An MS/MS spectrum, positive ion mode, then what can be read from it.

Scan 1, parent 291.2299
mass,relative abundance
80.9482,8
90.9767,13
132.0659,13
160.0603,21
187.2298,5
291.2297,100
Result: The ion is C17H32NaO2+. Another ion of the same compound would help confirm this. RT = 6.8 min

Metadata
Species: Rattus norvegicus
Acquired on: Q Exactive
Run details: sex: male
Study: Nicotine Feeding Response Metabolomics
Tags: nicotine, untargetted metabolomics
Accession: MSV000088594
